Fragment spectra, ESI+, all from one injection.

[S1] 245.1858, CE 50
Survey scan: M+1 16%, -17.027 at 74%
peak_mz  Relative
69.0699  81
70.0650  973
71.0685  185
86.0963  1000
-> C12H25N2O3+; most likely C12H24N2O3 as [M+H]+. No structure assigned. This scan alone may not settle the call. Retention time: 9.6 min.
Peak assignments: 86.0963 = C5H12N+ | 70.0650 = C4H8N+ | 69.0699 = C5H9+

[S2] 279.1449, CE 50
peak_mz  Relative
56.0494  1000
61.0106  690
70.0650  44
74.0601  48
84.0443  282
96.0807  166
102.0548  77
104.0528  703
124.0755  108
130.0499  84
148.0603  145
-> Small ions: 130.0499 C5H8NO3+, 124.0755 C7H10NO+, 102.0548 C4H8NO2+, 96.0807 C6H10N+, 84.0443 C4H6NO+, 56.0494 C3H6N+. No formula scored well. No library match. The spectrum may be mixed. Retention time: 9.6 min.

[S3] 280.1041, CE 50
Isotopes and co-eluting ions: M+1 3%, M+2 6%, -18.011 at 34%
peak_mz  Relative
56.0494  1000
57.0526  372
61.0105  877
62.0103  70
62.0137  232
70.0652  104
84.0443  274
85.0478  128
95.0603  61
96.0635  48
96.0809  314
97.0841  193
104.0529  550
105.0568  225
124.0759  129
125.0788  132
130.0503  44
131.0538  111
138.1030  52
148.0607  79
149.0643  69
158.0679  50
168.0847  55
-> C10H19N2O5S+; most likely C10H18N2O5S as [M+H]+. No structure assigned. Likely class: Carboxylic acids and derivatives. The selected precursor is its M+1 isotope peak. Retention time: 9.5 min.

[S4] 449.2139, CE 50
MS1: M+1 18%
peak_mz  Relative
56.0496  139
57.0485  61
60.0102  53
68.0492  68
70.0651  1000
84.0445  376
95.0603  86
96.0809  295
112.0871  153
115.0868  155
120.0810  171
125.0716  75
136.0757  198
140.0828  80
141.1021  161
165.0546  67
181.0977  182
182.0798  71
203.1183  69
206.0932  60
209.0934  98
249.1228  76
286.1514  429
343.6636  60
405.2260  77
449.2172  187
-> Ion formula probably C20H29N6O6+. Retention time: 9.5 min.
Peak assignments: 449.2172 = C20H29N6O6+ precursor | 286.1514 = C11H20N5O4+ | 249.1228 = C13H17N2O3+ | 203.1183 = C12H15N2O+ | 181.0977 = C9H13N2O2+ | 165.0546 = C9H9O3+ | 141.1021 = C7H13N2O+ | 136.0757 = C8H10NO+ | 125.0716 = C6H9N2O+ | 120.0810 = C8H10N+ | 115.0868 = C5H11N2O+ | 112.0871 = C5H10N3+ | 96.0809 = C6H10N+ | 95.0603 = C5H7N2+ | 84.0445 = C4H6NO+ | 70.0651 = C4H8N+ | 68.0492 = C4H6N+ | 56.0496 = C3H6N+

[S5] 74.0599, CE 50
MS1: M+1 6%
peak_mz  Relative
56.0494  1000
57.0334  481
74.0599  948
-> C3H8NO+; most likely C3H7NO as [M+H]+. No structure assigned. Retention time: 9.6 min.
Peak assignments: 74.0599 = C3H8NO+ precursor | 57.0334 = C3H5O+ (loss of NH3) | 56.0494 = C3H6N+ (loss of H2O)
Chance of each structure for C3H7NO [M+H]+: 33% Aminoacetone, CC(=O)CN | 4% Propanamide, CCC(N)=O | 63% other

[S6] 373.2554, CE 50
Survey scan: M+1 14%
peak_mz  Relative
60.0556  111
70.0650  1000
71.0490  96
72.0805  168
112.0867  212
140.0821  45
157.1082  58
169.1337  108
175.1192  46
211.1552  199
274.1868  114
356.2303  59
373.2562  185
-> Tentatively Arg-Val-Val, CC(C)C(NC(=O)C(NC(=O)C(N)CCCN=C(N)N)C(C)C)C(=O)O or a related isomer (C16H32N6O4, [M+H]+). Retention time: 9.5 min.
Peak assignments: 373.2562 = C16H33N6O4+ precursor | 274.1868 = C11H24N5O3+ (loss of C5H9NO) | 211.1552 = C10H19N4O+ | 175.1192 = C6H15N4O2+ | 169.1337 = C9H17N2O+ | 157.1082 = C6H13N4O+ | 140.0821 = C6H10N3O+ | 112.0867 = C5H10N3+ | 72.0805 = C4H10N+ | 71.0490 = C4H7O+ | 70.0650 = C4H8N+
Chance of each structure for C16H32N6O4 [M+H]+: 50% Arg-Val-Val, CC(C)C(NC(=O)C(NC(=O)C(N)CCCN=C(N)N)C(C)C)C(=O)O | 50% other

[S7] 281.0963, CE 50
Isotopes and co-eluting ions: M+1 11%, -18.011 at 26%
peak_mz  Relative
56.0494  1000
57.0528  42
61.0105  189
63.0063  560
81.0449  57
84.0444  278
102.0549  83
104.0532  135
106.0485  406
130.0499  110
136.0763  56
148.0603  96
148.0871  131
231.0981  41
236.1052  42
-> Small ions: 148.0603 C5H10NO4+, 130.0499 C5H8NO3+, 102.0549 C4H8NO2+, 84.0444 C4H6NO+, 81.0449 C4H5N2+, 56.0494 C3H6N+. No formula scored well. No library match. Retention time: 9.6 min.

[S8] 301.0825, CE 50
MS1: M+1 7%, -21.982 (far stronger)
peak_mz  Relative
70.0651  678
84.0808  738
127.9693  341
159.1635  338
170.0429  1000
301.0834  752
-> C10H18N2NaO5S+; most likely C10H18N2O5S as [M+Na]+. No structure assigned. Likely class: Carboxylic acids and derivatives. This scan alone may not settle the call. Retention time: 9.6 min.
Peak assignments: 301.0834 = C10H18N2NaO5S+ precursor | 170.0429 = C5H9NNaO4+ | 84.0808 = C5H10N+ | 70.0651 = C4H8N+
Chance of each structure for C10H18N2O5S [M+Na]+: 11% Met-Glu, CSCCC(N)C(=O)NC(CCC(=O)O)C(=O)O | 89% other

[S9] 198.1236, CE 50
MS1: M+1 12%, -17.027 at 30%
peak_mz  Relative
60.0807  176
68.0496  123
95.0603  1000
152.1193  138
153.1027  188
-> C9H16N3O2+; most likely C9H15N3O2 as [M+H]+. No structure assigned. Retention time: 9.5 min.
Peak assignments: 153.1027 = C8H13N2O+ (loss of CH3NO) | 95.0603 = C5H7N2+ | 68.0496 = C4H6N+ | 60.0807 = C3H10N+
Chance of each structure for C9H15N3O2 [M+H]+: 48% Hercynine, C[N+](C)(C)C(Cc1cnc[nH]1)C(=O)[O-] | 6% 3-(1H-imidazol-5-yl)-2-(propylamino)propanoic acid, CCCNC(Cc1cnc[nH]1)C(=O)O | 46% other

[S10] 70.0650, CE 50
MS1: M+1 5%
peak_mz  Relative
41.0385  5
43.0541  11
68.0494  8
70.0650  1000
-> Ion formula C4H8N+; adduct and structure open. Possibly formed in the source. Retention time: 9.5 min.
Peak assignments: 70.0650 = C4H8N+ precursor | 43.0541 = C3H7+ (loss of HCN) | 41.0385 = C3H5+ (loss of CH3N)

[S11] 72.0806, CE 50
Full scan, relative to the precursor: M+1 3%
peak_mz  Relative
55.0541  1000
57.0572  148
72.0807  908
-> Ion formula C4H10N+; adduct and structure open. Possibly formed in the source. Retention time: 9.5 min.
Peak assignments: 72.0807 = C4H10N+ precursor | 55.0541 = C4H7+ (loss of NH3)

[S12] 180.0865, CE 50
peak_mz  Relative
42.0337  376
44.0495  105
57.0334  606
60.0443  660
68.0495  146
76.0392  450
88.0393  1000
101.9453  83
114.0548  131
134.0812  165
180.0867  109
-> Likely Tricine, O=C(O)CNC(CO)(CO)CO (C6H13NO5, [M+H]+). Retention time: 9.6 min.
Peak assignments: 180.0867 = C6H14NO5+ precursor | 134.0812 = C5H12NO3+ (loss of CH2O2) | 114.0548 = C5H8NO2+ (loss of CH6O3) | 88.0393 = C3H6NO2+ (loss of C3H8O3) | 76.0392 = C2H6NO2+ | 68.0495 = C4H6N+ | 60.0443 = C2H6NO+ | 57.0334 = C3H5O+ | 44.0495 = C2H6N+ | 42.0337 = C2H4N+
Chance of each structure for C6H13NO5 [M+H]+: 75% Tricine, O=C(O)CNC(CO)(CO)CO | 5% 2-amino-3-(2,3-dihydroxypropoxy)propanoic acid, NC(COCC(O)CO)C(=O)O | 20% other

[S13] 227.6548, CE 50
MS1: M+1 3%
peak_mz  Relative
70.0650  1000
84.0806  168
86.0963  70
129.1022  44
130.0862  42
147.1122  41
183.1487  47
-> No formula scored well. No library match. Retention time: 9.6 min.

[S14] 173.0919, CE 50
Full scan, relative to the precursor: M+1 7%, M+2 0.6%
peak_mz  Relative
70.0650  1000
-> C7H13N2O3+; most likely C7H12N2O3 as [M+H]+. No structure assigned. Retention time: 9.5 min.
Peak assignments: 70.0650 = C4H8N+
Chance of each structure for C7H12N2O3 [M+H]+: 24% H-pro-gly-oh, O=C(O)CNC(=O)C1CCCN1 | 16% Glycyl-L-proline, NCC(=O)N1CCCC1C(=O)O | 60% other

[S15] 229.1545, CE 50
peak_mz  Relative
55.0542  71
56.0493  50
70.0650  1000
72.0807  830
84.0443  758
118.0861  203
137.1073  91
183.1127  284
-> C11H21N2O3+; most likely C11H20N2O3 as [M+H]+. No structure assigned. Likely class: Carboxylic acids and derivatives. The spectrum may be mixed. Retention time: 9.6 min.
Peak assignments: 183.1127 = C9H15N2O2+ (loss of C2H6O) | 137.1073 = C8H13N2+ (loss of C3H8O3) | 118.0861 = C5H12NO2+ | 84.0443 = C4H6NO+ | 72.0807 = C4H10N+ | 70.0650 = C4H8N+ | 56.0493 = C3H6N+ | 55.0542 = C4H7+

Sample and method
Species: Escherichia coli
Acquired on: Thermo Orbitrap Exploris 240
Sample: strain: clinical isolate; dose: 4x MIC; time: 4 h; material: culture supernatant
Project: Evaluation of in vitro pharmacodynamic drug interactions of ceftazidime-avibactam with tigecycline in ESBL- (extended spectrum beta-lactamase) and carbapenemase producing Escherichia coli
